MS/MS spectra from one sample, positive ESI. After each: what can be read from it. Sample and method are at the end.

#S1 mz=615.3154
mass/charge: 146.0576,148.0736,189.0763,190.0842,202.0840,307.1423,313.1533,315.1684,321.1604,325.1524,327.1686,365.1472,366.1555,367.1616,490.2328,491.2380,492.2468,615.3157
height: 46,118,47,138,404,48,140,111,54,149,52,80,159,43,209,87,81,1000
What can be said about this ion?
Fragments: 313.1533 C16H22N2NaO3+, 202.0840 C10H13NNaO2+, 190.0842 C9H13NNaO2+. Tentatively Urobilinogen, CCC1=C(C)C(Cc2[nH]c(Cc3[nH]c(CC4NC(=O)C(C)=C4CC)c(C)c3CCC(=O)O)c(CCC(=O)O)c2C)NC1=O (C33H44N4O6, [M+Na]+). Class: Tetrapyrroles and derivatives. Confidence 0.63. Eluted at 2.9 min.
Chance of each structure for C33H44N4O6 [M+Na]+: Urobilinogen, CCC1=C(C)C(Cc2[nH]c(Cc3[nH]c(CC4NC(=O)C(C)=C4CC)c(C)c3CCC(=O)O)c(CCC(=O)O)c2C)NC1=O (0.63); CCC1=C(C)C(Cc2[nH]c(Cc3[nH]c(CC4NC(=O)C(CC)=C4C)c(C)c3CCC(=O)O)c(CCC(=O)O)c2C)NC1=O (0.04); other (0.33)

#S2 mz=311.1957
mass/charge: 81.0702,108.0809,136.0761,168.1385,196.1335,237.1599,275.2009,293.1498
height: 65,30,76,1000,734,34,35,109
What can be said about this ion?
Ion formula probably C16H27N2O4+. Another ion of the same compound would help confirm this. Confidence 0.52. Eluted at 2.8 min.

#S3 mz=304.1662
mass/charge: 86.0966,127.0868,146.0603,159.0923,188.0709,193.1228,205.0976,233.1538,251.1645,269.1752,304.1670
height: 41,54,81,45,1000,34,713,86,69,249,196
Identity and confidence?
Peaks explained: 233.1538 C15H21O2+, 205.0976 C11H13N2O2+, 188.0709 C11H10NO2+, 146.0603 C9H8NO+. [M+H]+ of C16H21N3O3; a weak lead is Val-trp, CC(C)C(N)C(=O)NC(Cc1c[nH]c2ccccc12)C(=O)O or something close to it. Confidence 0.60. Eluted at 2.2 min.
Chance of each structure for C16H21N3O3 [M+H]+: Val-trp, CC(C)C(N)C(=O)NC(Cc1c[nH]c2ccccc12)C(=O)O (0.60); 2-(2-aminopentanoylamino)-3-(1H-indol-3-yl)propanoic acid, CCCC(N)C(=O)NC(Cc1c[nH]c2ccccc12)C(=O)O (0.05); NCCCCC(=O)NC(Cc1c[nH]c2ccccc12)C(=O)O (in silico) (0.03); other (0.32)

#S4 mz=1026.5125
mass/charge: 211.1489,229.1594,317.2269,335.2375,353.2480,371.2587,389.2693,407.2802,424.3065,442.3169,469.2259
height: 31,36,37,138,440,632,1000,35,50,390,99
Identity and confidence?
Ion formula probably C48H84NO18S2+. Another ion of the same compound would help confirm this. Confidence 0.86. Eluted at 3.6 min.

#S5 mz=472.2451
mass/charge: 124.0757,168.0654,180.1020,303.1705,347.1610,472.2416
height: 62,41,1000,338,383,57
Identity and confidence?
Tentative formulas, best first: C25H34N3O6+ (97% of fragment height). Top candidate: [M+H]+ of C25H33N3O6. If C25H34N3O6+: assigned ions: 347.1610 C18H23N2O5+, 303.1705 C17H23N2O3+, 180.1020 C10H14NO2+. Eluted at 2.9 min.

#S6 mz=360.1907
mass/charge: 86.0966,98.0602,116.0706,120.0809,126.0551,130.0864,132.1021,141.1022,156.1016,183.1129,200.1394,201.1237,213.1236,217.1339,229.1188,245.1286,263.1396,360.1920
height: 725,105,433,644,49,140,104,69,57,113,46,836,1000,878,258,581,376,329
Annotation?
Peaks explained: 217.1339 C13H17N2O+, 213.1236 C10H17N2O3+, 201.1237 C9H17N2O3+, 86.0966 C5H12N+. Ion C19H26N3O4+, likely [M+H]+ of C19H25N3O4; structure open. Confidence 0.78. Eluted at 2.2 min.
Chance of each structure for C19H25N3O4 [M+H]+: Phe-Pro-Pro, NC(Cc1ccccc1)C(=O)N1CCCC1C(=O)N1CCCC1C(=O)O (0.26); Pro-Phe-Pro, O=C(NC(Cc1ccccc1)C(=O)N1CCCC1C(=O)O)C1CCCN1 (0.07); other (0.67)

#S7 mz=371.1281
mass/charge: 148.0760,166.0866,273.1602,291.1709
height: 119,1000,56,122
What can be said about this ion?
Mass differences fit SO3 to 291.1709. Tentative formulas, best first: C16H23N2O6S+ (100% of fragment height). Top candidate: [M+H]+ of C16H22N2O6S. If C16H23N2O6S+: main product ions: 291.1709 C16H23N2O3+, 273.1602 C16H21N2O2+, 166.0866 C9H12NO2+, 148.0760 C9H10NO+. Eluted at 2.4 min.

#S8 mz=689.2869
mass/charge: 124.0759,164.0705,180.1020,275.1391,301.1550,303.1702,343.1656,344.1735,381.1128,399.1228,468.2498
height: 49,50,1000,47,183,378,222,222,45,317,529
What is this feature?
Tentative formulas, best first: C41H41N2O8+ (94% of fragment height). Eluted at 2.9 min.

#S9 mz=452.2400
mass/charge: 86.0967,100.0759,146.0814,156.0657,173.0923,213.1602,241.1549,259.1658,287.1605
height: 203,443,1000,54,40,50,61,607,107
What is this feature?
Fragment formulas: 287.1605 C13H23N2O5+, 259.1658 C12H23N2O4+, 241.1549 C12H21N2O3+, 146.0814 C6H12NO3+, 100.0759 C5H10NO+, 86.0967 C5H12N+. Ion C22H34N3O7+, likely [M+H]+ of C22H33N3O7; structure open. Confidence 0.90. Eluted at 2.3 min.

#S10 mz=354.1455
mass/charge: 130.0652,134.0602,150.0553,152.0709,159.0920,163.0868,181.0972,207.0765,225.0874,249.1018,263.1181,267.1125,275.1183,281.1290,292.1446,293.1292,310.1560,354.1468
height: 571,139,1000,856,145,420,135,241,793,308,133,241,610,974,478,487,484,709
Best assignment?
Mass differences fit CO2 to 310.1560. Fragment formulas: 281.1290 C17H17N2O2+, 150.0553 C8H8NO2+. Ion C19H20N3O4+, likely [M+H]+ of C19H19N3O4; structure open. Confidence 0.87. Eluted at 2.2 min.
Chance of each structure for C19H19N3O4 [M+H]+: Cc1ncc(CO)c(C2NC(C(=O)O)Cc3c2[nH]c2ccccc32)c1O (0.46); Cc1ncc(CO)c(C=NC(Cc2c[nH]c3ccccc23)C(=O)O)c1O (0.09); O=C(O)C1=CC(=CC=NC(Cc2c[nH]c3ccccc23)C(=O)O)CCN1 (0.03); other (0.42)

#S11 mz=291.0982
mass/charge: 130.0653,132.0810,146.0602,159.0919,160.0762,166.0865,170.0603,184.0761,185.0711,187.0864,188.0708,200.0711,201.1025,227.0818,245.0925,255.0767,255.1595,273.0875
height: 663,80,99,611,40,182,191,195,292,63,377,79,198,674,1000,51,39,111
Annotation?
Mass differences fit H2O to 273.0875, CH2O2 to 245.0925, CH2O2 + H2O to 227.0818. Assigned ions: 245.0925 C13H13N2O3+, 227.0818 C13H11N2O2+, 188.0708 C11H10NO2+, 185.0711 C11H9N2O+, 159.0919 C10H11N2+, 130.0653 C9H8N+. Tentatively Malonyltryptophan, O=C(O)CC(=O)NC(Cc1c[nH]c2ccccc12)C(=O)O (C14H14N2O5, [M+H]+). Confidence 0.68. Eluted at 2.4 min.
Chance of each structure for C14H14N2O5 [M+H]+: Malonyltryptophan, O=C(O)CC(=O)NC(Cc1c[nH]c2ccccc12)C(=O)O (0.68); other (0.32)

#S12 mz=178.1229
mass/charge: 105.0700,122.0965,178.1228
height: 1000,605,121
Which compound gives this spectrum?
Likely N-Phenethylpropionamide, CCC(=O)NCCc1ccccc1 (C11H15NO, [M+H]+). Class: Benzene and substituted derivatives. Confidence 0.77. Eluted at 3.0 min.
Chance of each structure for C11H15NO [M+H]+: N-Phenethylpropionamide, CCC(=O)NCCc1ccccc1 (0.77); other (0.23)

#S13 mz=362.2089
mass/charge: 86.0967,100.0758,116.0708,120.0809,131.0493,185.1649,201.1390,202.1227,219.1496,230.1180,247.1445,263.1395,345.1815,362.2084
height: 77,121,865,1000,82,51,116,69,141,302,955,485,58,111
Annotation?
Fragment formulas: 247.1445 C14H19N2O2+, 120.0809 C8H10N+. [M+H]+ of C19H27N3O4; a weak lead is Val-Phe-Pro, CC(C)C(N)C(=O)NC(Cc1ccccc1)C(=O)N1CCCC1C(=O)O or something close to it. Confidence 0.52. Eluted at 2.2 min.

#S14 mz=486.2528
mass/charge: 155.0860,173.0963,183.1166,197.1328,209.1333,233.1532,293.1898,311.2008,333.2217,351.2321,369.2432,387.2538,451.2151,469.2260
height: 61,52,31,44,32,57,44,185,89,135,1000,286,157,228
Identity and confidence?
Mass differences fit NH3 to 469.2260, H2O + NH3 to 451.2151. Small ions: 155.0860 C12H11+. Tentative formulas, best first: C27H37ClN3O3+ (95% of fragment height). Eluted at 3.1 min.

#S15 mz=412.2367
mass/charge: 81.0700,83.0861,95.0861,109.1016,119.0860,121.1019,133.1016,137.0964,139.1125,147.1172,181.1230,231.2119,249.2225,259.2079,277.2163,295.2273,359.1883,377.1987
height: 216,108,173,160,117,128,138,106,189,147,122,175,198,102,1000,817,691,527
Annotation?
Mass differences fit H2O + NH3 to 377.1987. Fragment formulas: 377.1987 C18H33O6S+, 359.1883 C18H31O5S+, 249.2225 C17H29O+, 81.0700 C6H9+. Ion C18H38NO7S+, likely [M+NH4]+ of C18H34O7S; structure open. Confidence 0.86. Eluted at 3.5 min.

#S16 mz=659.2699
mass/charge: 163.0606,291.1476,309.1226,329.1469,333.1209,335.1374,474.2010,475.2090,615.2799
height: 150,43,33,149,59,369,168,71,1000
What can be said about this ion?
Mass differences fit CO2 to 615.2799. Peaks explained: 615.2799 C32H40N4NaO7+, 335.1374 C18H20N2NaO3+, 163.0606 C6H11O5+. Ion formula probably C33H40N4NaO9+. Confidence 0.74. Eluted at 2.4 min.

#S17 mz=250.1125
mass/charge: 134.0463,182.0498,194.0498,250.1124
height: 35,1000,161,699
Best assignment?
Mass differences fit C4H8 to 194.0498, C5H8 to 182.0498. Assigned ions: 194.0498 C7H8N5S+, 182.0498 C6H8N5S+. Tentatively N-(3-methylbut-2-enyl)-2-methylsulfanyl-7H-purin-6-amine, CSc1nc(NCC=C(C)C)c2[nH]cnc2n1 (C11H15N5S, [M+H]+). Confidence 0.61. Eluted at 3.4 min.
Chance of each structure for C11H15N5S [M+H]+: N-(3-methylbut-2-enyl)-2-methylsulfanyl-7H-purin-6-amine, CSc1nc(NCC=C(C)C)c2[nH]cnc2n1 (0.61); other (0.39)

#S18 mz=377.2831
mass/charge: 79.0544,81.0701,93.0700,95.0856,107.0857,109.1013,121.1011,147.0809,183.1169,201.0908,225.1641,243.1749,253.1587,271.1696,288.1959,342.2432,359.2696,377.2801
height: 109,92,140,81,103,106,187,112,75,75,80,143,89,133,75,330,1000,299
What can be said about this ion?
Small ions: 121.1011 C9H13+, 109.1013 C8H13+, 107.0857 C8H11+, 95.0856 C7H11+, 93.0700 C7H9+, 81.0701 C6H9+, 79.0544 C6H7+. Eluted at 3.3 min.

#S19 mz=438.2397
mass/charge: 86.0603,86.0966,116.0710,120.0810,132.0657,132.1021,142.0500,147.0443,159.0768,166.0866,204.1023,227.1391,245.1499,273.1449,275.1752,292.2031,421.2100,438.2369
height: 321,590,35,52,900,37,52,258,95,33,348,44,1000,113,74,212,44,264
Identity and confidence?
Ion C25H32N3O4+, likely [M+H]+ of C25H31N3O4; structure open. This scan alone may not settle the call. Confidence 0.78. Eluted at 2.3 min.
Chance of each structure for C25H31N3O4 [M+H]+: Dicoumaroyl Spermidine, O=C(C=Cc1ccc(O)cc1)NCCCCNCCCNC(=O)C=Cc1ccc(O)cc1 (0.21); O=C1CC(c2ccc(O)cc2)NCCCN(C(=O)C=Cc2ccc(O)cc2)CCCCN1 (0.15); other (0.64)

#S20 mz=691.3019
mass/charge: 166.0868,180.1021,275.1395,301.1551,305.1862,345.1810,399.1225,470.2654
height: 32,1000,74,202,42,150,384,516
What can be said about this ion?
Tentative formulas, best first: C41H43N2O8+ (98% of fragment height). Eluted at 3.0 min.

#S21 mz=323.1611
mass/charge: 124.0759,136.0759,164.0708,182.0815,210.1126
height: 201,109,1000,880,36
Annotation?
Assigned ions: 182.0815 C9H12NO3+, 164.0708 C9H10NO2+, 124.0759 C7H10NO+. Ion formula probably C16H23N2O5+. Confidence 0.51. Eluted at 2.3 min.

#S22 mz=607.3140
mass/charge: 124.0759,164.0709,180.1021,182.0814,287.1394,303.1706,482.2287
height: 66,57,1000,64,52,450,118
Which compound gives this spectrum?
Fragments: 482.2287 C26H32N3O6+, 303.1706 C17H23N2O3+, 182.0814 C9H12NO3+, 180.1021 C10H14NO2+, 164.0709 C9H10NO2+, 124.0759 C7H10NO+. Ion C33H43N4O7+, likely [M+H]+ of C33H42N4O7; structure open. Class: Tetrapyrroles and derivatives. Confidence 0.81. Eluted at 3.3 min.

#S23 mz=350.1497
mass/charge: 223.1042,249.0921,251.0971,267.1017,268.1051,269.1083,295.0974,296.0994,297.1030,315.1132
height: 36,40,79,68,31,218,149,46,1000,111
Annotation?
Mass differences fit H2O + NH3 to 315.1132. Tentative formulas, best first: C20H20N3O3+ (67% of fragment height). Eluted at 2.7 min.

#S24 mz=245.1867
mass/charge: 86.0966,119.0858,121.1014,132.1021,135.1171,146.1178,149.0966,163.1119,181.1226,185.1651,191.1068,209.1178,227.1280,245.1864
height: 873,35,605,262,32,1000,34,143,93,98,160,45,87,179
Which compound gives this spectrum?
Fragment formulas: 185.1651 C10H21N2O+, 163.1119 C11H15O+, 146.1178 C7H16NO2+, 132.1021 C6H14NO2+, 121.1014 C9H13+, 86.0966 C5H12N+. Ion C12H25N2O3+, likely [M+H]+ of C12H24N2O3; structure open. Class: Carboxylic acids and derivatives. Confidence 0.86. Eluted at 2.2 min.

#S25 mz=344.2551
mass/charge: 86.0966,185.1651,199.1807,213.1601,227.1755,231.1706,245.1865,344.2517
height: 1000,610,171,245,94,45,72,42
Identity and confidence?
Fragment formulas: 213.1601 C11H21N2O2+, 185.1651 C10H21N2O+, 86.0966 C5H12N+. [M+H]+ of C17H33N3O4; a weak lead is Val-Leu-Ile, CCC(C)C(NC(=O)C(CC(C)C)NC(=O)C(N)C(C)C)C(=O)O or something close to it. Confidence 0.51. Eluted at 2.2 min.

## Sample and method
Source: Mus musculus
Instrument: Q Exactive
Study design: Fecal metabolomics of mice lacking the bile acid regulators Fxr and Shp (double knockout) and wild type, of both sexes, to study sex differences in bile acid excretion and liver cancer risk. Two samples come from mice given a bile acid sequestrant (cholestyramine).
Method: LC-MS/MS positive mode, Q Exactive, C18
Extract: 50% methanol in water
Material: feces
Study: Sex differences in HCC mouse fecal
